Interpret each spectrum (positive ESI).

{"spectrum_id": "F1", "pepmass": 782.5696, "x": [86.096,124.999,146.983,184.074,185.078,575.496,575.530,576.505,597.491,598.485,721.475,722.470,779.508,780.483,780.548,782.570], "abundance": [25,28,101,1000,89,16,14,12,47,19,51,15,16,20,193,405], "label": ["","","","C5H15NO4P+","","","","","","","","","","","","C44H81NO8P+ precursor"]}
Interpretation: Tentative composition C44H81NO8P+. Likely class: Glycerophospholipids. (p = 0.70). It comes off at 545 s.

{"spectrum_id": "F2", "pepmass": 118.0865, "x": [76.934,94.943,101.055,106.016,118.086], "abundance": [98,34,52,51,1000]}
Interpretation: Composition C5H12NO2+; not identified further. It comes off at 545 s.

{"spectrum_id": "F3", "pepmass": 429.3953, "x": [109.101,127.112,128.118,183.033,184.059,184.079,191.006,209.005,239.238,337.167,337.194,338.167,393.380,408.266,411.376,412.392,417.826,427.309], "abundance": [1000,429,100,52,55,75,55,50,53,151,69,103,287,49,96,77,58,49], "label": ["C8H13+","C8H15O+","","","","","","","C16H31O+","","","","","","","","",""]}
Interpretation: Tentative composition C26H53O4+. (p = 0.83). It comes off at 549 s.

{"spectrum_id": "F4", "pepmass": 429.3949, "x": [95.084,109.102,110.103,123.122,127.114,185.006,189.004,197.006,267.270,337.167,339.163,393.367,407.753,408.255,411.383,412.394,419.287,427.305], "abundance": [70,1000,112,68,152,75,48,75,75,185,57,80,70,46,121,71,58,165], "label": ["","C8H13+","","","","","","","C18H35O+","","","","","","C26H51O3+ loss of H2O","","",""]}
Interpretation: Tentative composition C26H53O4+. (p = 0.85). It comes off at 550 s.

{"spectrum_id": "F5", "pepmass": 429.3979, "x": [107.891,109.102,127.112,163.014,184.076,200.995,229.001,252.931,267.288,275.994,337.164,340.144,393.332,393.371,407.746,408.254,411.390,427.299], "abundance": [77,1000,123,64,97,75,65,73,78,71,125,75,80,230,127,151,151,148], "label": ["","C8H13+","C8H15O+","","","","","","","","","","","C26H49O2+ loss of 2 H2O","","","",""]}
Interpretation: Tentative composition C26H53O4+. This scan alone may not settle the call. (p = 0.81). It comes off at 551 s.

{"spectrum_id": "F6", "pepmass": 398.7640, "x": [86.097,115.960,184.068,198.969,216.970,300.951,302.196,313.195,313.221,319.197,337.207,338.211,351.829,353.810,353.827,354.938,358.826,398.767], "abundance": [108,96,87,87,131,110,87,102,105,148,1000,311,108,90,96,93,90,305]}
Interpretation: No confident formula. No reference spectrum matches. It comes off at 553 s.

{"spectrum_id": "F7", "pepmass": 780.5522, "x": [86.093,124.999,146.981,166.065,184.075,185.081,478.332,502.324,575.512,597.490,598.492,721.361,721.481,722.479,723.488,778.048,778.550,780.552], "abundance": [20,40,205,20,1000,19,21,31,48,128,62,27,110,54,22,18,20,532], "label": ["","","C2H5NaO4P+","","","","","","","","","","C39H71NaO8P+ loss of C3H9N","C38H70NNaO8P+ loss of C4H10","","","","C42H80NNaO8P+ precursor"]}
Interpretation: Tentative composition C42H80NNaO8P+. (p = 0.62). It comes off at 554 s.

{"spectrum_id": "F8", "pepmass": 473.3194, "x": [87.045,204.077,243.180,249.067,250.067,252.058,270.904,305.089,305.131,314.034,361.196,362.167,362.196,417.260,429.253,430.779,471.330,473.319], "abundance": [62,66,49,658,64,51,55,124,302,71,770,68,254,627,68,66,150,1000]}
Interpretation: Neutral losses: C4H8 to 417.260. Tentative formulas, best first: C28H45N2O2S+ 0.08. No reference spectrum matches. It comes off at 556 s.

{"spectrum_id": "F9", "pepmass": 780.5529, "x": [86.100,125.000,146.982,184.074,465.239,575.512,576.528,597.489,598.484,599.481,721.469,722.481,723.478,767.855,775.674,776.564,778.046,780.552], "abundance": [43,43,232,806,26,59,23,102,60,29,103,98,20,20,19,32,20,1000], "label": ["","","C2H5NaO4P+","","","","","","","","","","","","","","","C42H80NNaO8P+ precursor"]}
Interpretation: Tentative composition C42H80NNaO8P+. Likely class: Glycerophospholipids. (p = 0.62). It comes off at 557 s.

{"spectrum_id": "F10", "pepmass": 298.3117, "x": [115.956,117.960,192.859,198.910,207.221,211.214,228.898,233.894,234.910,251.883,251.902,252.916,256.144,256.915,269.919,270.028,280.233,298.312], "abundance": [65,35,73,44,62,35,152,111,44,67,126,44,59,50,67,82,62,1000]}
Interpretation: Tentative composition C19H40NO+. This scan alone may not settle the call. It comes off at 570 s.

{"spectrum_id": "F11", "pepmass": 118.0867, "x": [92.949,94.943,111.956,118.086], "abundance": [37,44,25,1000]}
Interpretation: Tentative composition C5H12NO2+. It comes off at 576 s.

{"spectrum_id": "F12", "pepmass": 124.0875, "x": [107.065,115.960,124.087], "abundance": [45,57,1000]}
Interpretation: Tentative composition C6H10N3+. This scan alone may not settle the call. It comes off at 588 s.

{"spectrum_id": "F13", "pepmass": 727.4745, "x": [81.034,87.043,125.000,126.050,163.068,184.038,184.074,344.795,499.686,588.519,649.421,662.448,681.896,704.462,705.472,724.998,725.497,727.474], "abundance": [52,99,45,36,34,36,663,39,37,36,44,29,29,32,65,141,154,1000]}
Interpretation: No confident formula. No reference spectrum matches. It comes off at 599 s.

{"spectrum_id": "F14", "pepmass": 419.3164, "x": [85.102,127.149,128.156,149.025,150.032,170.027,186.070,189.007,190.900,245.882,257.993,272.116,302.785,307.988,339.178,343.195,354.104,367.231], "abundance": [233,265,91,1000,77,136,80,80,101,80,94,105,115,105,112,94,129,98], "label": ["C6H13+","C9H19+","","C8H5O3+","","","","","","","","","","","","","",""]}
Interpretation: C26H43O4+; most likely C26H42O4 as [M+H]+. No structure assigned. Likely class: Benzene and substituted derivatives. (p = 0.83). It comes off at 603 s.
Possible structures for C26H42O4 [M+H]+ (probability): Diisononyl phthalate, CC(C)CCCCCCOC(=O)c1ccccc1C(=O)OCCCCCCC(C)C: 0.09 | Dinonyl phthalate, CCCCCCCCCOC(=O)c1ccccc1C(=O)OCCCCCCCCC: 0.03 | other: 0.88

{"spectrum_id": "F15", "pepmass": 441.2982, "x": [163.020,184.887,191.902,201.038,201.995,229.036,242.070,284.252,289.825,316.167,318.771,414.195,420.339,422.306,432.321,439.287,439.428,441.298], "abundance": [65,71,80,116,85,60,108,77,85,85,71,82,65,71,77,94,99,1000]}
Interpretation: Composition C26H42NaO4+; not identified further. This ion alone may not settle the call. It comes off at 605 s.

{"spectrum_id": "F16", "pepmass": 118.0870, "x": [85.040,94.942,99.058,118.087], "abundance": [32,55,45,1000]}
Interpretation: Tentative composition C5H12NO2+. It comes off at 609 s.

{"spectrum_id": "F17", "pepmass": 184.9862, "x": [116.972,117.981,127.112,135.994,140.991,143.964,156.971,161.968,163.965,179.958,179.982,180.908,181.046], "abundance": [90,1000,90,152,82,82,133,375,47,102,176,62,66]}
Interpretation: Reads as inorganic or metal-containing ion. (p = 0.80). It comes off at 610 s.

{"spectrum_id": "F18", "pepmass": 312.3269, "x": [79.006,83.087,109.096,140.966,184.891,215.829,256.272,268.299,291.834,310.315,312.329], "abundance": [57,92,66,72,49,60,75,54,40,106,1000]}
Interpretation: Tentative composition C20H42NO+. This scan alone may not settle the call. It comes off at 612 s.

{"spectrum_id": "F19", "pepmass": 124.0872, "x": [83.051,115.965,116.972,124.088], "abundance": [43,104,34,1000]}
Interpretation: Tentative composition C6H10N3+. It comes off at 620 s.

{"spectrum_id": "F20", "pepmass": 806.5667, "x": [87.045,125.001,146.982,180.120,184.037,184.073,185.078,341.199,383.256,465.241,491.187,550.286,623.513,727.458,802.689,803.619,804.558,806.567], "abundance": [22,41,64,16,17,1000,68,25,15,23,17,19,46,17,34,22,114,195], "label": ["","C2H6O4P+","","","","C5H15NO4P+","","","","","","","","","","","","C46H81NO8P+ precursor"]}
Interpretation: C46H81NO8P+; most likely C46H80NO8P as [M+H]+. No structure assigned. Likely class: Glycerophospholipids. This scan alone may not settle the call. (p = 0.83). It comes off at 631 s.

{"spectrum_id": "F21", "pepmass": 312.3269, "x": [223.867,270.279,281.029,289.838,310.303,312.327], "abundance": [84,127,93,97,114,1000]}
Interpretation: Tentative composition C20H42NO+. It comes off at 631 s.

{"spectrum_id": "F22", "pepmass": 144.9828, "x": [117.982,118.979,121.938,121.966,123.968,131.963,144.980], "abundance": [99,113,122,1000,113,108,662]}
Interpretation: Reads as inorganic or metal-containing ion. (p = 0.80). It comes off at 632 s.

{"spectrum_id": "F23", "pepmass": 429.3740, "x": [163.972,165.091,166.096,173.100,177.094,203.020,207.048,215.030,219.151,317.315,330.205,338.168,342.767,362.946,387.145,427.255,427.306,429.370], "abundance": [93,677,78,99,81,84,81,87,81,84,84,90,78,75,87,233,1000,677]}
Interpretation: Tentative composition C29H49O2+. It comes off at 663 s.

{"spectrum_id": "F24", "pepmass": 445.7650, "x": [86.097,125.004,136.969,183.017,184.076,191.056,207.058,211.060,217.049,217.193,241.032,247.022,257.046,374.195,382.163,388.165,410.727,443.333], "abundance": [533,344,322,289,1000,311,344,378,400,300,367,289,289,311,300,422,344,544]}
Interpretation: Neutral losses: H2O + NH3 to 410.727. No confident formula. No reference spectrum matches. It comes off at 670 s.

{"spectrum_id": "F25", "pepmass": 440.4457, "x": [83.083,205.011,215.960,226.255,227.258,228.947,229.046,241.218,244.265,245.265,291.873,301.337,338.243,343.158,378.006,392.766,433.273,440.450], "abundance": [81,79,65,102,113,60,65,218,764,74,65,88,53,53,69,56,83,1000], "label": ["","","","C15H32N+","","","","C15H29O2+","C15H34NO+","","","","","","","","","C28H58NO2+ precursor"]}
Interpretation: Tentative composition C28H58NO2+. (p = 0.83). It comes off at 671 s.

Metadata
Organism or sample type: Mus musculus
Instrument: Bruker impact HD (Q-TOF)
Sample metadata: material: serum; time: embryonic day 17.5
Project: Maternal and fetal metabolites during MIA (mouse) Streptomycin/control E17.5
Tags: microbiome, fetomaternal, pregnancy, antibiotics
